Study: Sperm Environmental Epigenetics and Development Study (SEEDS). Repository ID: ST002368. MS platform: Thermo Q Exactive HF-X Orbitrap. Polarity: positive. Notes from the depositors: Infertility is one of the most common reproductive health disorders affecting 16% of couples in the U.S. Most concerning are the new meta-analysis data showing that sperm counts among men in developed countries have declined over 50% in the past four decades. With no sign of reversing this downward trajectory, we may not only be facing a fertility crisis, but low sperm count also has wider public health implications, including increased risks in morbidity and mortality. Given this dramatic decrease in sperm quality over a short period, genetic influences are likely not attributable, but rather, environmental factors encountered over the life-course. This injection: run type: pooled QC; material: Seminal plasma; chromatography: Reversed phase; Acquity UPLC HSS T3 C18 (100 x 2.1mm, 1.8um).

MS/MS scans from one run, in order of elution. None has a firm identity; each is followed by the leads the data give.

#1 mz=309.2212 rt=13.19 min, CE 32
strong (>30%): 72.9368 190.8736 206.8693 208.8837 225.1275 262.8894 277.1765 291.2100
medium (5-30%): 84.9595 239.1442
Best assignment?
Losses from the precursor: H2O to 291.2100. No confident formula. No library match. The spectrum may be mixed.

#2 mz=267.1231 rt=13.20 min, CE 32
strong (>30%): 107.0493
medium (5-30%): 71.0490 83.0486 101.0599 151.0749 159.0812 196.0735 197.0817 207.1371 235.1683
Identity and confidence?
C14H19O5+; most likely C14H18O5 as [M+H]+. No structure assigned. (p = 0.84) The spectrum may be mixed.
Annotated peaks: 71.0490: C4H7O+; 83.0486: C5H7O+; 101.0599: C5H9O2+; 107.0493: C7H7O+; 151.0749: C9H11O2+; 159.0812: C11H11O+; 196.0735: C10H12O4+•; 197.0817: C10H13O4+ (C4H6O lost)

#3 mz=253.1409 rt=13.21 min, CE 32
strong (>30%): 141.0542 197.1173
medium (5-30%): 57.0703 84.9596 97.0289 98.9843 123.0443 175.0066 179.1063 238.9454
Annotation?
Best ion formula, uncertain: C12H22NaO4+. This ion alone may not settle the call. (p = 0.60) The spectrum may be mixed.
Annotated peaks: 57.0703: C4H9+; 97.0289: C5H5O2+; 123.0443: C7H7O2+; 141.0542: C7H9O3+; 179.1063: C11H15O2+ (CH7NaO2 lost); 197.1173: C11H17O3+ (CH5NaO lost)

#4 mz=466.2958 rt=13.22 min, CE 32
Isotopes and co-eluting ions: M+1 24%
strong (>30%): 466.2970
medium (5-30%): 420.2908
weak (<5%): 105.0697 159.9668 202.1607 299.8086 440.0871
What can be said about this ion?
C29H40NO4+; most likely C29H39NO4 as [M+H]+. No structure assigned. A better scan would help confirm this. (p = 0.77).
Annotated peaks: 105.0697: C8H9+; 420.2908: C28H38NO2+ (CH2O2 lost); 466.2970: C29H40NO4+ precursor

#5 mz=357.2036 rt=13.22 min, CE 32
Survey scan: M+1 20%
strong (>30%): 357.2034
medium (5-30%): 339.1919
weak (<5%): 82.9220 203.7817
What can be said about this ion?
Best ion formula, uncertain: C20H30NaO4+.

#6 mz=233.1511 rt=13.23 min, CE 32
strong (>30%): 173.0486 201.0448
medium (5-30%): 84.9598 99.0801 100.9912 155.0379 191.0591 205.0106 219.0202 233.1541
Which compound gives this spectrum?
The ion is C13H22NaO2+. This ion alone may not settle the call. Much of the strong signal is not assigned to this ion. The spectrum may be mixed.

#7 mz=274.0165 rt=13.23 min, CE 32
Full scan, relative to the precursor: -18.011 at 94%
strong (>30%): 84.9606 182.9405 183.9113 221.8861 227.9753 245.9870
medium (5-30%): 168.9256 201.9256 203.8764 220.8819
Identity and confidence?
Reads as inorganic or metal-containing ion. (p = 0.80)

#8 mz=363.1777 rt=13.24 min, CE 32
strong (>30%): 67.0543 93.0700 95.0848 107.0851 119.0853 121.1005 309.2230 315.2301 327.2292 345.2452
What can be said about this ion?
Fragments with one fitting formula: 119.0853 C9H11+, 107.0851 C8H11+, 93.0700 C7H9+, 67.0543 C5H7+. No confident formula. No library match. The spectrum may be mixed.
